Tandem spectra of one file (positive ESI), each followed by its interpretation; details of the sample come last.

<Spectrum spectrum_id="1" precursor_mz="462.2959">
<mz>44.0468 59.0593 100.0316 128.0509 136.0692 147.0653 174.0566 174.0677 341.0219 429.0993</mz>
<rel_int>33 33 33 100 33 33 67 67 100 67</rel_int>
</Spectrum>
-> Tentative composition C23H45NO6P+. This ion alone may not settle the call. Retention time: 189 s.

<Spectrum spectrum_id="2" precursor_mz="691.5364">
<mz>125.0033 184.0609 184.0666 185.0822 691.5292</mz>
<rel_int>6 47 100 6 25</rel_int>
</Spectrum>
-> Tentative composition C37H76N2O7P+. This scan alone may not settle the call. Retention time: 184 s.

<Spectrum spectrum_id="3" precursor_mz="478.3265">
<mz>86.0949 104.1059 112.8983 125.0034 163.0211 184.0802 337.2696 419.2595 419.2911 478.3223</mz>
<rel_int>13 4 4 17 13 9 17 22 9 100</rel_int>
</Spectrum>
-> By mass alone: 104.1059 C5H14NO+, 86.0949 C5H12N+. Retention time: 188 s.

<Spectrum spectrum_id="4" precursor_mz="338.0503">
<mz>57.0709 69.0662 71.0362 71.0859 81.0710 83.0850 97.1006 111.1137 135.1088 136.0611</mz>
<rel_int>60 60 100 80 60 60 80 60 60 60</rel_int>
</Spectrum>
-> By mass alone: 97.1006 C7H13+, 83.0850 C6H11+, 81.0710 C6H9+, 71.0859 C5H11+, 57.0709 C4H9+. The spectrum may be mixed. Retention time: 191 s.

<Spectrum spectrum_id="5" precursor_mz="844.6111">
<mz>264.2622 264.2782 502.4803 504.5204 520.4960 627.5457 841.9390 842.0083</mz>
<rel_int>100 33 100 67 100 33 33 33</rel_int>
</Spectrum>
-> Tentative composition C46H86NO12+. Retention time: 183 s.

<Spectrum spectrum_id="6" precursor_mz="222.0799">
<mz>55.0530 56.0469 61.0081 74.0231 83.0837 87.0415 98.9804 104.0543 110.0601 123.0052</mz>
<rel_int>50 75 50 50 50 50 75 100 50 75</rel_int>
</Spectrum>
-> By mass alone: 74.0231 C2H4NO2+, 55.0530 C4H7+. The spectrum may be mixed. Retention time: 190 s.

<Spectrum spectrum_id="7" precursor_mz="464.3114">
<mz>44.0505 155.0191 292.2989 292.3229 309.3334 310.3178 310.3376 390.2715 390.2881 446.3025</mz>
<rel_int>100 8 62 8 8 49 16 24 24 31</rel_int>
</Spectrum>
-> Tentatively the lipid LPE O-18:2 (C23H46NO6P, [M+H]+). This scan alone may not settle the call. Confidence 0.66. Retention time: 186 s.
Fragment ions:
44.0505 = C2H6N+
292.2989 = C20H38N+
446.3025 = C23H45NO5P+

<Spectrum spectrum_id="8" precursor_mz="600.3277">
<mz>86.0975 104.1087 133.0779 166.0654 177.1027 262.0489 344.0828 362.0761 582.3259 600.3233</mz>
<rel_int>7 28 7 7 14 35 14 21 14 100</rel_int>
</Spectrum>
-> Tentative composition C28H52NNaO9P+. This ion alone may not settle the call. Retention time: 186 s.

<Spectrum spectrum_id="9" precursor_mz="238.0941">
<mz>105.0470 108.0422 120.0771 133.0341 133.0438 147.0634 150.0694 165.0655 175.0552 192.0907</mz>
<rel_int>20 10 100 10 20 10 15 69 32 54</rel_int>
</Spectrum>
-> Tentative composition C9H12N5O3+. Retention time: 182 s.

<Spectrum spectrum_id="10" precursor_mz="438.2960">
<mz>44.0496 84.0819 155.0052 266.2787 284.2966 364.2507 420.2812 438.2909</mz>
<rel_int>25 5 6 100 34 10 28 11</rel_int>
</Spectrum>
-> Tentative composition C21H45NO6P+. This scan alone may not settle the call. Retention time: 187 s.

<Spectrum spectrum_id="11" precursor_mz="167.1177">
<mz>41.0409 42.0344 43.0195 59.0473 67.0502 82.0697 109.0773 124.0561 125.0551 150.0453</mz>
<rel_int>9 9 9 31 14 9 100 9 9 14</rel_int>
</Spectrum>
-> Tentative composition C9H15N2O+. The call may need more than this one scan. Confidence 0.75. Retention time: 183 s.
Fragment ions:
42.0344 = C2H4N+
109.0773 = C6H9N2+

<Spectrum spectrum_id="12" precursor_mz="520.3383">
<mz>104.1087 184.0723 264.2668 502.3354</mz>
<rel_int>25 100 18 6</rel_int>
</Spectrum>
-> C26H51NO7P+; most likely C26H50NO7P as [M+H]+. No structure assigned. Likely class: Glycerophospholipids. Confidence 0.84. Retention time: 182 s.
Fragment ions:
184.0723 = C5H15NO4P+
264.2668 = C18H34N+

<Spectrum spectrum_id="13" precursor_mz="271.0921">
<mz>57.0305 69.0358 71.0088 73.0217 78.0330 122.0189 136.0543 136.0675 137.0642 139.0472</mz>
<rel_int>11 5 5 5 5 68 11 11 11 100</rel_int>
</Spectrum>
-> C11H15N2O6+; most likely C11H14N2O6 as [M+H]+. No structure assigned. Much of the strong signal is not assigned to this ion. Retention time: 184 s.

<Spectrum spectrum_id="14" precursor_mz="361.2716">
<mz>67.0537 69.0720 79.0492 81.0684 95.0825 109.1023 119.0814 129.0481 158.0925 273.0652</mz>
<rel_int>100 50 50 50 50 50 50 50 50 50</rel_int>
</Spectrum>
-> Tentative composition C23H37O3+. This scan alone may not settle the call. Much of the strong signal is not assigned to this ion. The spectrum may be mixed. Retention time: 185 s.

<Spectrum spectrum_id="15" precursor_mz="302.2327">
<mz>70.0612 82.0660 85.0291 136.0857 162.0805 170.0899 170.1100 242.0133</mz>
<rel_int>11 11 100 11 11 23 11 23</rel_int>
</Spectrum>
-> Tentatively the lipid CAR 9:0 (C16H31NO4, [M+H]+). This scan alone may not settle the call. Confidence 0.67. The spectrum may be mixed. Retention time: 188 s.
Fragment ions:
82.0660 = C5H8N+
85.0291 = C4H5O2+

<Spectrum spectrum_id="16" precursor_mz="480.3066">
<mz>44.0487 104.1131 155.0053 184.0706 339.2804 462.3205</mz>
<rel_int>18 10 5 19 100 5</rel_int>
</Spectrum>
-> Tentative composition C23H47NO7P+. Confidence 0.80. Retention time: 188 s.
Fragment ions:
44.0487 = C2H6N+

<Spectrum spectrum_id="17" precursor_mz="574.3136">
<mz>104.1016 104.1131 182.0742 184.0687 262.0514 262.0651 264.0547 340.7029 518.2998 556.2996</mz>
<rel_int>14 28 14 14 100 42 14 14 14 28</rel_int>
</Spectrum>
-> Tentative formulas, best first: C27H48N3O8S+ 0.12. Retention time: 188 s.

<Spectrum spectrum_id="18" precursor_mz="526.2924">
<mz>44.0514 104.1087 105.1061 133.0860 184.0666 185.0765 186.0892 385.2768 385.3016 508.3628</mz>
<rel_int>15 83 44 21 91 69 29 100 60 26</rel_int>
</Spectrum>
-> Tentatively the lipid LPE 22:6 (C27H44NO7P, [M+H]+). The spectrum may be mixed. Retention time: 185 s.

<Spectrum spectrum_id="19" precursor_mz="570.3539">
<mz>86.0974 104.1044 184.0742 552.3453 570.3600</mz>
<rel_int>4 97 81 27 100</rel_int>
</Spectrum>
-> Composition C30H53NO7P+; not identified further. Likely class: Glycerophospholipids. Confidence 1.00. Retention time: 184 s.
Fragment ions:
86.0974 = C5H12N+
552.3453 = C30H51NO6P+
570.3600 = C30H53NO7P+ precursor

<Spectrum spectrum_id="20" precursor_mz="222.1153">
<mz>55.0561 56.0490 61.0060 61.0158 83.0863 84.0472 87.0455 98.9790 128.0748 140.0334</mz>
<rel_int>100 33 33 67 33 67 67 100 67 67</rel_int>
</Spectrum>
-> Tentative composition C9H20NO3S+. Much of the strong signal is not assigned to this ion. Retention time: 191 s.

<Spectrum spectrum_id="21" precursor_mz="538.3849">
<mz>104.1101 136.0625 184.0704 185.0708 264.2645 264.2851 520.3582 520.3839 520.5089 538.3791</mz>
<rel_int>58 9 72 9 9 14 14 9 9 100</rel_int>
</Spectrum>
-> Unknown. Retention time: 184 s.

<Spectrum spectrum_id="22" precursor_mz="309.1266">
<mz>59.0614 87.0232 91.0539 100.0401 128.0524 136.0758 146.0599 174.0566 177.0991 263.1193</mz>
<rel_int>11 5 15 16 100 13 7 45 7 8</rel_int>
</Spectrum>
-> [M+H]+ of C15H20N2O3S, probably benzylpenilloic acid, CC1(C)SC(CNC(=O)Cc2ccccc2)NC1C(=O)O. Likely class: Carboxylic acids and derivatives. Confidence 0.78. Retention time: 189 s.
Possible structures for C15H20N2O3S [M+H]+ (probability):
benzylpenilloic acid, CC1(C)SC(CNC(=O)Cc2ccccc2)NC1C(=O)O: 78%
other: 22%
Fragment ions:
59.0614 = C2H7N2+
91.0539 = C7H7+ benzyl/tropylium
100.0401 = C4H6NO2+
128.0524 = C6H10NS+
136.0758 = C8H10NO+
146.0599 = C9H8NO+
174.0566 = C7H12NO2S+
263.1193 = C14H19N2OS+

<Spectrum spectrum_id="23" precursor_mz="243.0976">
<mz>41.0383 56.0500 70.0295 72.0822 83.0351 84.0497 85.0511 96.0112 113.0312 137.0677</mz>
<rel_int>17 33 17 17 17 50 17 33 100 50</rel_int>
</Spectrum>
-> By mass alone: 72.0822 C4H10N+, 70.0295 C3H4NO+, 56.0500 C3H6N+, 41.0383 C3H5+. The spectrum may be mixed. Retention time: 191 s.

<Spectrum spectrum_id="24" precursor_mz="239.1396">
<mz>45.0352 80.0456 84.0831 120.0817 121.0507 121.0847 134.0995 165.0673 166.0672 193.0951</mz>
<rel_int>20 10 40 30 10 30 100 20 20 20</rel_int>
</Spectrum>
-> Tentative composition C12H19N2O3+. The call may need more than this one scan. Much of the strong signal is not assigned to this ion. Retention time: 185 s.

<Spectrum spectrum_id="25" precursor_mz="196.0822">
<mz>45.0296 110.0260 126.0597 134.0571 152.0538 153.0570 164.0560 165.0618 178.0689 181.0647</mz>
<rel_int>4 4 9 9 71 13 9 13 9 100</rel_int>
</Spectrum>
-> Tentative composition C7H10N5O2+. This scan alone may not settle the call. Much of the strong signal is not assigned to this ion. Retention time: 182 s.

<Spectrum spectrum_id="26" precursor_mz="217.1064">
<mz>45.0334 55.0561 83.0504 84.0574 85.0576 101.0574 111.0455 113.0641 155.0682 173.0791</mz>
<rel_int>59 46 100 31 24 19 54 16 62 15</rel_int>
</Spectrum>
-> Tentative composition C10H17O5+. This scan alone may not settle the call. Retention time: 190 s.

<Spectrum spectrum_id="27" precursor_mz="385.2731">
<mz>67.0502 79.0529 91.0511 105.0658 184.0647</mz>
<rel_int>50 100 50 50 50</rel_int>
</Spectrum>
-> Composition C25H37O3+; not identified further. This scan alone may not settle the call. Much of the strong signal is not assigned to this ion. Retention time: 184 s.

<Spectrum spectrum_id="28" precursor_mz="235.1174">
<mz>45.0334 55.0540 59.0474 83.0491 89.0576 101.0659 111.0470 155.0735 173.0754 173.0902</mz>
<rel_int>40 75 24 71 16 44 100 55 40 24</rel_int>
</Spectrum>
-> Composition C10H19O6+; not identified further. This scan alone may not settle the call. Much of the strong signal is not assigned to this ion. Retention time: 189 s.

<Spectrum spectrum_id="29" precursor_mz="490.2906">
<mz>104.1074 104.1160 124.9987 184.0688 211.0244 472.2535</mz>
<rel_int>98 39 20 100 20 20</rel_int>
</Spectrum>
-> Composition C24H45NO7P+; not identified further. Retention time: 190 s.

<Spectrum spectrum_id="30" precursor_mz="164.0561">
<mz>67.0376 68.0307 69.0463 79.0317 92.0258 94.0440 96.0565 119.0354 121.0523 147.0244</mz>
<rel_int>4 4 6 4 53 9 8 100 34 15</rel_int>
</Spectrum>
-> Tentative composition C6H6N5O+. This scan alone may not settle the call. Retention time: 187 s.

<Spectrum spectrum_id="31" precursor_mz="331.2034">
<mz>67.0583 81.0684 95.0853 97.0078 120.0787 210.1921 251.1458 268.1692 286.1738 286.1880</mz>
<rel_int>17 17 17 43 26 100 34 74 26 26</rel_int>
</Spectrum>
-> No annotation. Retention time: 185 s.

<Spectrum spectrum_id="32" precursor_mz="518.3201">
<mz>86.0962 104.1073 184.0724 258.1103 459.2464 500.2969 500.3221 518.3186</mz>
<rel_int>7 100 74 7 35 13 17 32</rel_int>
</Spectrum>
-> C26H49NO7P+; most likely C26H48NO7P as [M+H]+. No structure assigned. Likely class: Glycerophospholipids. Confidence 0.86. Retention time: 187 s.
Fragment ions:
86.0962 = C5H12N+
104.1073 = C5H14NO+
184.0724 = C5H15NO4P+
459.2464 = C23H40O7P+
518.3186 = C26H49NO7P+ precursor

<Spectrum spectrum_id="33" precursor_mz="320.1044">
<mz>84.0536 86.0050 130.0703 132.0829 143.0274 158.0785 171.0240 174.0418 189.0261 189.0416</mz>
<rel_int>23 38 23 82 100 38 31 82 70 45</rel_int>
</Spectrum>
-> C15H18N3O3S+; most likely C15H17N3O3S as [M+H]+. No structure assigned. This scan alone may not settle the call. Confidence 0.78. Retention time: 188 s.
Possible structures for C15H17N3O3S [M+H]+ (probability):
O=C(O)CNC(=O)C1CSC(Cc2c[nH]c3ccccc23)N1 (in silico): 18%
other: 82%
Fragment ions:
86.0050 = C3H4NS+
143.0274 = C5H7N2OS+

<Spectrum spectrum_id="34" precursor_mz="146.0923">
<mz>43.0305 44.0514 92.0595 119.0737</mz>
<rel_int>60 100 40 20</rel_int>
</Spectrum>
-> Tentative composition C5H12N3O2+. Much of the strong signal is not assigned to this ion. Retention time: 184 s.

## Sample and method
Species: Homo sapiens
Acquired on: ABI Sciex 6600 TripleTOF
Sample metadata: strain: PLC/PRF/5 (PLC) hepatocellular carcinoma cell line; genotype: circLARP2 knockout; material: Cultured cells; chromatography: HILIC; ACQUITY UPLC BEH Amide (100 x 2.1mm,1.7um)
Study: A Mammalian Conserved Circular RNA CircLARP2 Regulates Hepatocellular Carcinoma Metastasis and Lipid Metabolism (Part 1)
